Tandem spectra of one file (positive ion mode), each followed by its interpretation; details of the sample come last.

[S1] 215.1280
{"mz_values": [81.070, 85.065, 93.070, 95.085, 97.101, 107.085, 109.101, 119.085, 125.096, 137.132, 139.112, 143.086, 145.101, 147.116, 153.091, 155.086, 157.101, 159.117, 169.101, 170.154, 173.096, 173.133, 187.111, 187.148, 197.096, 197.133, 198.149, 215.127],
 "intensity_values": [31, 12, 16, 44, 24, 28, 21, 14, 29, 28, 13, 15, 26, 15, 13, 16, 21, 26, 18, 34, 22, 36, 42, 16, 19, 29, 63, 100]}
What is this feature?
The ion is C11H19O4+. A better scan would help confirm this. Elutes at 573 s.

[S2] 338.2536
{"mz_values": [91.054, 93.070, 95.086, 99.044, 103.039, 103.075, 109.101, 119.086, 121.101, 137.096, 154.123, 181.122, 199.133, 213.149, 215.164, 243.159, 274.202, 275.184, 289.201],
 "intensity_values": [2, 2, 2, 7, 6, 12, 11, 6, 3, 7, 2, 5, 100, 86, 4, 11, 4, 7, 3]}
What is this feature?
Likely formula C16H32O6 ([M+NH4]+, ion C16H36NO6+). Some main peaks are unassigned, so the spectrum may be mixed. Elutes at 566 s.

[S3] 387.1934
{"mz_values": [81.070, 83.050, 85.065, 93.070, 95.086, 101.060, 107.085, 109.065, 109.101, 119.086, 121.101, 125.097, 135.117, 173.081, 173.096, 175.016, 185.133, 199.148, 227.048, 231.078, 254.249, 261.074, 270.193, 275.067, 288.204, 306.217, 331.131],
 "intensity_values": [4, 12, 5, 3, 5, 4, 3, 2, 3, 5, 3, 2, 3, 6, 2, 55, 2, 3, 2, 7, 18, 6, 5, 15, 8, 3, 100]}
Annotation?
Likely formula C21H26N2O5 ([M+H]+, ion C21H27N2O5+). Elutes at 579 s.

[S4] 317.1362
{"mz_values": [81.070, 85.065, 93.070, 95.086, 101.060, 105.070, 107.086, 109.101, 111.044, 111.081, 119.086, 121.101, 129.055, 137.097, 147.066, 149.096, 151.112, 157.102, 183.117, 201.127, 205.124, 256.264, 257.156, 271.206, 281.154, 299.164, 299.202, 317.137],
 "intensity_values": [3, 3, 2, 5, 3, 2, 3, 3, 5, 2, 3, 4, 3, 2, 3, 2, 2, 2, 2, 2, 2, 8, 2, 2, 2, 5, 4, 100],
 "ann": ["C6H9+", "C5H9O+", "C7H9+", "C7H11+", "C5H9O2+", "C8H9+", "C8H11+", "C8H13+", "C6H7O2+", "C7H11O+", "C9H11+", "C9H13+", "C6H9O3+", "C9H13O+", "C6H11O4+", "C10H13O+", "C10H15O+", "C12H13+", "C14H15+", "C14H17O+", "", "", "", "", "", "", "", "C16H22NaO5+ (precursor)"]}
Which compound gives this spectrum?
Likely formula C16H22O5 ([M+Na]+, ion C16H22NaO5+). A better scan would help confirm this. (p = 0.84). Elutes at 564 s.

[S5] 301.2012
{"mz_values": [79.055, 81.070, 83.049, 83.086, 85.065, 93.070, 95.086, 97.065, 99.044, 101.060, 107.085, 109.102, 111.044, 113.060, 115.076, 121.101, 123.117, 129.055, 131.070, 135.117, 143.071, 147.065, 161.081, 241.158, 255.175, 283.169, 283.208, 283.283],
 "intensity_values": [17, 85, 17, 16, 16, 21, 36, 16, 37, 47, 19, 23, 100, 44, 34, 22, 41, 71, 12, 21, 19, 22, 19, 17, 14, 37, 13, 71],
 "ann": ["C6H7+", "C6H9+", "C5H7O+", "C6H11+", "C5H9O+", "C7H9+", "C7H11+", "C6H9O+", "C5H7O2+", "C5H9O2+", "C8H11+", "C8H13+", "C6H7O2+", "C6H9O2+", "C6H11O2+", "C9H13+", "C9H15+", "C6H9O3+", "C6H11O3+", "C10H15+", "C7H11O3+", "C6H11O4+", "C7H13O4+", "", "", "", "", ""]}
What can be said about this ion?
Tentative composition C16H29O5+. (p = 0.82). Elutes at 580 s.

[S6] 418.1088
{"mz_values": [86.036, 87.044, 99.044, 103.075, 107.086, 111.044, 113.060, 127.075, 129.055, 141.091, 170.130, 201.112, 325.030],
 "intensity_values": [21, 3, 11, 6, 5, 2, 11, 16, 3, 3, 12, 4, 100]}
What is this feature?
Ranked ion formulas (unconfirmed): C15H20N3O11+, score 0.15. Fragments with one fitting formula: 127.075 C7H11O2+, 113.060 C6H9O2+, 103.075 C5H11O2+, 99.044 C5H7O2+. Elutes at 575 s.

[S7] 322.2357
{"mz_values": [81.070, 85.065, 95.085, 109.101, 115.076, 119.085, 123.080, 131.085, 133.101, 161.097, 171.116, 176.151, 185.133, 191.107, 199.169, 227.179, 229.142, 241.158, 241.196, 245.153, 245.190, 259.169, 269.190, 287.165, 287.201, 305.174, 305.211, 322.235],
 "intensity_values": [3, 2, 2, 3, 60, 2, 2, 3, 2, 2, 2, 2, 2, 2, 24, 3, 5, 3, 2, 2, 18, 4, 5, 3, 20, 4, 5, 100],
 "ann": ["C6H9+", "", "", "C8H13+", "C6H11O2+", "", "", "C10H11+", "", "", "", "", "", "", "C12H23O2+", "C17H23+ (loss of H10NNaO3)", "", "", "", "", "C17H25O+ (loss of H8NNaO2)", "", "", "", "", "", "", "C17H33NNaO3+ (precursor)"]}
Annotation?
Tentative composition C17H33NNaO3+. Another ion of the same compound would help confirm this. (p = 0.77). Elutes at 578 s.

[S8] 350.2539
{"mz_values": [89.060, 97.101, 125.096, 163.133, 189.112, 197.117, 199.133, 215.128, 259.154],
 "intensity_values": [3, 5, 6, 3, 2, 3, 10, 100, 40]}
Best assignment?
The ion is C17H36NO6+. Some main peaks are unassigned, so the spectrum may be mixed. Elutes at 572 s.

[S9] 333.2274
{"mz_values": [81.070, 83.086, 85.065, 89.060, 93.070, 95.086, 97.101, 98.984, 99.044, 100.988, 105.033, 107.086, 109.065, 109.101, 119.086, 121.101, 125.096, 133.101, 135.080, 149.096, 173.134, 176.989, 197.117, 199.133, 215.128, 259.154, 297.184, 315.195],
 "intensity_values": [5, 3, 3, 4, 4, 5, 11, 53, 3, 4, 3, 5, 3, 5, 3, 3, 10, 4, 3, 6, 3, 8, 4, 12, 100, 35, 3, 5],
 "ann": ["C6H9+", "", "", "", "", "C7H11+", "C7H13+", "", "", "", "", "C8H11+", "", "C8H13+", "", "", "C8H13O+", "", "", "C10H13O+", "", "", "", "C11H19O3+", "C11H19O4+", "C13H23O5+ (loss of C4H10O)", "", ""]}
Which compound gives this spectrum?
Likely formula C17H32O6 ([M+H]+, ion C17H33O6+). (p = 0.75). Elutes at 572 s.
Candidates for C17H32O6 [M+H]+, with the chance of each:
  9-[2-(2-butoxyethoxy)ethoxy]-9-oxononanoic acid, CCCCOCCOCCOC(=O)CCCCCCCC(=O)O: 0.10
  something else: 0.90

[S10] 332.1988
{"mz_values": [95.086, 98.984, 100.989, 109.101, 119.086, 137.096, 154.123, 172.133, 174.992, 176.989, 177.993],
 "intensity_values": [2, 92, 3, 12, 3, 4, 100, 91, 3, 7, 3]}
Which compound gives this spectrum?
Ranked ion formulas (unconfirmed): C16H31NO4P+, score 0.36. Fragments with one fitting formula: 172.133 C9H18NO2+, 154.123 C9H16NO+, 109.101 C8H13+. Elutes at 568 s.

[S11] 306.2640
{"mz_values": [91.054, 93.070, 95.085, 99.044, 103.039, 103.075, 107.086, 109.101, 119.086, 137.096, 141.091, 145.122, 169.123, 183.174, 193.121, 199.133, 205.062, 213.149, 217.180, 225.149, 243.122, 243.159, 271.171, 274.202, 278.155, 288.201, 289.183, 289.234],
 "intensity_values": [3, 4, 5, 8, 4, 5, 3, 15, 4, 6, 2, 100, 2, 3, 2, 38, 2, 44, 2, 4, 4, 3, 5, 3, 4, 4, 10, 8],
 "ann": ["", "", "C7H11+", "C5H7O2+", "", "C5H11O2+", "", "C8H13+", "", "C9H13O+", "", "C8H17O2+", "", "", "", "", "", "", "", "", "", "", "", "", "", "", "", ""]}
Best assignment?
Tentative composition C16H36NO4+. A better scan would help confirm this. (p = 0.73). Elutes at 567 s.

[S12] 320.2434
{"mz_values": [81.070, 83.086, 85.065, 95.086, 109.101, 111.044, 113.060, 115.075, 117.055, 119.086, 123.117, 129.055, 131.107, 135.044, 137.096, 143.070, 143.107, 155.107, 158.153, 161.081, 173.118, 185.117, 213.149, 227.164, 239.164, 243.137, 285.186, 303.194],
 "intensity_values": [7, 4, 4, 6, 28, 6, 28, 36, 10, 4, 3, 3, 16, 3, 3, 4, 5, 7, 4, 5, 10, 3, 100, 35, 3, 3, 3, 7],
 "ann": ["C6H9+", "", "C5H9O+", "C7H11+", "C8H13+", "C6H7O2+", "C6H9O2+", "C6H11O2+", "C5H9O3+", "", "", "", "C7H15O2+", "", "", "", "C8H15O2+", "C9H15O2+", "C9H20NO+", "C7H13O4+", "C9H17O3+", "", "", "C13H23O3+ (loss of C3H11NO2)", "", "", "", ""]}
Best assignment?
Tentative composition C16H34NO5+. Another ion of the same compound would help confirm this. (p = 0.85). Elutes at 575 s.

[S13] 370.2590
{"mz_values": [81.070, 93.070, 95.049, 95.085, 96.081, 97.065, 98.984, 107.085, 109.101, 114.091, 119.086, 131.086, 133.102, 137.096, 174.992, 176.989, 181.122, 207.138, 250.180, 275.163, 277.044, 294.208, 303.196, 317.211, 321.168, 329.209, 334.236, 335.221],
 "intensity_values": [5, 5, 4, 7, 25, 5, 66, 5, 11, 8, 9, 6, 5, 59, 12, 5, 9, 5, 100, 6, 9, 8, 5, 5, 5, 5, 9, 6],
 "ann": ["C6H9+", "C7H9+", "C6H7O+", "C7H11+", "C6H10N+", "C6H9O+", "", "C8H11+", "C8H13+", "C6H12NO+", "C9H11+", "C10H11+", "C10H13+", "C9H13O+", "", "", "C11H17O2+", "C13H19O2+", "C15H24NO2+", "", "", "", "C19H27O3+ (loss of CH9NO2)", "C20H29O3+ (loss of 2 H2O + NH3)", "", "", "", ""]}
Annotation?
Tentative composition C20H36NO5+. (p = 0.72). Elutes at 567 s.

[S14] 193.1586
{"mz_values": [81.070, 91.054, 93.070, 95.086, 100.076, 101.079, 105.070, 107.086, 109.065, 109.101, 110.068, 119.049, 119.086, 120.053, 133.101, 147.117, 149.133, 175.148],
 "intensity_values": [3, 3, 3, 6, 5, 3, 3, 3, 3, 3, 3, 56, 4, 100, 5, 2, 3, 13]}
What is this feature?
The ion is C13H21O+. May be an in-source fragment. Some main peaks are unassigned, so the spectrum may be mixed. Elutes at 566 s.

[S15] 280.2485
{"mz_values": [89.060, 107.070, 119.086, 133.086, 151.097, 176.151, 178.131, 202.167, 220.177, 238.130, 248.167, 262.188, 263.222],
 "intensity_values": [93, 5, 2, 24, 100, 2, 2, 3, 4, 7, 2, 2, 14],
 "ann": ["", "C4H11O3+", "", "", "C6H15O4+", "", "", "", "", "", "", "", "C14H31O4+ (loss of NH3)"]}
Which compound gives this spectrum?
[M+NH4]+ of C14H30O4; a weak lead is 2-[2-(2-octoxyethoxy)ethoxy]ethanol, CCCCCCCCOCCOCCOCCO or something close to it. Class: Organooxygen compounds. (p = 0.52). Elutes at 577 s.
Candidates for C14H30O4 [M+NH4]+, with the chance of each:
  2-[2-(2-octoxyethoxy)ethoxy]ethanol, CCCCCCCCOCCOCCOCCO: 0.43
  something else: 0.57

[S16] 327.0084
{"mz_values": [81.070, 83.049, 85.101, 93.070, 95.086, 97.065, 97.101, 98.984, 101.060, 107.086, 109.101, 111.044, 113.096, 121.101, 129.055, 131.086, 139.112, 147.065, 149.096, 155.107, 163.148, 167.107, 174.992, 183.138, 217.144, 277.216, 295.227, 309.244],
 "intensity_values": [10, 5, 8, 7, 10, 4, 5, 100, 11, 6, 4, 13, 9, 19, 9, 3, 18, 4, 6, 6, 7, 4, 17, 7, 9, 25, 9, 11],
 "ann": ["C6H9+", "C5H7O+", "C6H13+", "C7H9+", "C7H11+", "C6H9O+", "C7H13+", "", "", "C8H11+", "", "", "C7H13O+", "C9H13+", "", "", "C9H15O+", "", "", "", "", "", "", "", "", "", "", ""]}
Identity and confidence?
Likely formula C9H18Cl3O4P ([M+H]+, ion C9H19Cl3O4P+). Class: Organic phosphoric acids and derivatives. (p = 0.86). Elutes at 579 s.

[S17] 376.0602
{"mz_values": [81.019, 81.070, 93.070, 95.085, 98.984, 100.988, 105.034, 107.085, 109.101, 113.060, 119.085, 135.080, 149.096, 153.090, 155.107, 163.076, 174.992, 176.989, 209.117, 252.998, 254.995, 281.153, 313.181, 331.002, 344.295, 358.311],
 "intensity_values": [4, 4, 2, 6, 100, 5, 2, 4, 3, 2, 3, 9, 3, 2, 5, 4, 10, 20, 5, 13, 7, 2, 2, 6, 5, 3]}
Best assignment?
Fragments with one fitting formula: 135.080 C9H11O+, 95.085 C7H11+. Elutes at 568 s.

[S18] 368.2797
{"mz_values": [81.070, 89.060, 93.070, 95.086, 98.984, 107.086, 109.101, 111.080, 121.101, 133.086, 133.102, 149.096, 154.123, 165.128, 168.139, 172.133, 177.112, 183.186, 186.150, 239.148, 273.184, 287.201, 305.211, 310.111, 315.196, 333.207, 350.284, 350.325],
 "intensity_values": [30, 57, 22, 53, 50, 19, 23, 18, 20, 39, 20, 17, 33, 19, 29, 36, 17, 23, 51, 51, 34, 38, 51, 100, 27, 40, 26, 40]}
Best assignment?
Fragments with one fitting formula: 172.133 C9H18NO2+, 154.123 C9H16NO+, 149.096 C10H13O+, 133.102 C10H13+, 133.086 C6H13O3+, 121.101 C9H13+, 111.080 C7H11O+, 109.101 C8H13+, 107.086 C8H11+, 95.086 C7H11+, 93.070 C7H9+, 89.060 C4H9O2+, 81.070 C6H9+. Often a marker: 133.086 (polyethylene glycol unit), 89.060 (polyethylene glycol unit); isomers are possible. Elutes at 570 s.

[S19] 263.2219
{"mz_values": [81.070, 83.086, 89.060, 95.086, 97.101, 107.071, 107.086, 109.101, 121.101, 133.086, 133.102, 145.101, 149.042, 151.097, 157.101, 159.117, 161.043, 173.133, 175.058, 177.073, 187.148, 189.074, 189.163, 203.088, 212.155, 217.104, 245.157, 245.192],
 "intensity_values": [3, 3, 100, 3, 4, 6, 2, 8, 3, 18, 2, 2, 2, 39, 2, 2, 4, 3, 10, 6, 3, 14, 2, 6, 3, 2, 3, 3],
 "ann": ["", "", "", "", "", "C4H11O3+", "", "C8H13+", "", "", "", "", "", "C6H15O4+", "", "", "", "", "", "", "", "", "", "", "", "", "", ""]}
What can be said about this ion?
[M+H]+ of C14H30O4; a weak lead is 2-[2-(2-octoxyethoxy)ethoxy]ethanol, CCCCCCCCOCCOCCOCCO or something close to it. Class: Organooxygen compounds. (p = 0.50). Elutes at 578 s.
Candidates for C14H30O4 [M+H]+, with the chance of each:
  2-[2-(2-octoxyethoxy)ethoxy]ethanol, CCCCCCCCOCCOCCOCCO: 0.14
  something else: 0.86

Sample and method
Source given for the study: environmental samples
Mass spectrometer: Q Exactive
Material: reef water dissolved organic matter
Setting: coral reef
Project: Moorea2021 Diel PearlJam Recharge
